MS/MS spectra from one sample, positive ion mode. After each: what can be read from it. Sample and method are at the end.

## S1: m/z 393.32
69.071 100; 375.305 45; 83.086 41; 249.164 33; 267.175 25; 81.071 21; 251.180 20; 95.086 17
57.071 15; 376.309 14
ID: Fragments with one fitting formula: 95.086 C7H11+, 83.086 C6H11+, 81.071 C6H9+, 69.071 C5H9+, 57.071 C4H9+. Formula: undetermined. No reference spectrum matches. Elutes at 3090 s.

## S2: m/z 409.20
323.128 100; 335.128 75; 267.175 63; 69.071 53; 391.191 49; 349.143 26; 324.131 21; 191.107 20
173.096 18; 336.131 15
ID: Fragments with one fitting formula: 69.071 C5H9+. Formula: undetermined. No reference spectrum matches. Elutes at 3094 s.

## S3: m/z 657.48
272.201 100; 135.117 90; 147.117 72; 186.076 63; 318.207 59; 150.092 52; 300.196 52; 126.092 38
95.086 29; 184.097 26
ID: Fragments with one fitting formula: 147.117 C11H15+, 126.092 C7H12NO+, 95.086 C7H11+. Formula: undetermined. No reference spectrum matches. Elutes at 3094 s.

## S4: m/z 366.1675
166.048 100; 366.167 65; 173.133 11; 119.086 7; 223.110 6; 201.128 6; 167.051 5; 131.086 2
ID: Fragments with one fitting formula: 173.133 C13H17+, 119.086 C9H11+. Formula: undetermined. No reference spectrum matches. Elutes at 3096 s.

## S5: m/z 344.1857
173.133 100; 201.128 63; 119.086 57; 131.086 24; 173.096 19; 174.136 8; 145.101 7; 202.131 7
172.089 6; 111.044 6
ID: Fragments with one fitting formula: 173.133 C13H17+, 145.101 C11H13+, 131.086 C10H11+, 119.086 C9H11+, 111.044 C6H7O2+. Formula: undetermined. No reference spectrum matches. Elutes at 3096 s.

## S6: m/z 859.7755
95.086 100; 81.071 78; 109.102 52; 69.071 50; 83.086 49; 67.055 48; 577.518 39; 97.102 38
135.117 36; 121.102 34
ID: Fragments with one fitting formula: 121.102 C9H13+, 109.102 C8H13+, 97.102 C7H13+, 95.086 C7H11+, 83.086 C6H11+, 81.071 C6H9+, 69.071 C5H9+, 67.055 C5H7+. Formula: undetermined. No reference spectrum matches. Elutes at 3097 s.

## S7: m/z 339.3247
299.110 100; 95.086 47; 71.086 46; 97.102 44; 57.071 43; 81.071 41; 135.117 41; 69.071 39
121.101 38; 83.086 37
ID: Fragments with one fitting formula: 121.101 C9H13+, 97.102 C7H13+, 95.086 C7H11+, 83.086 C6H11+, 81.071 C6H9+, 71.086 C5H11+, 69.071 C5H9+, 57.071 C4H9+. Formula: undetermined. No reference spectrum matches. Elutes at 3099 s.

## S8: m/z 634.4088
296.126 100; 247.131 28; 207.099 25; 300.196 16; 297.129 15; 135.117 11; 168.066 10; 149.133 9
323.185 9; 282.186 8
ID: Formula: undetermined. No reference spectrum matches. Elutes at 3108 s.

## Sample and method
Organism or sample type: Aspergillus aculeatus
Mass spectrometer: Q Exactive
Title: FAC-MS A terreus
Accession: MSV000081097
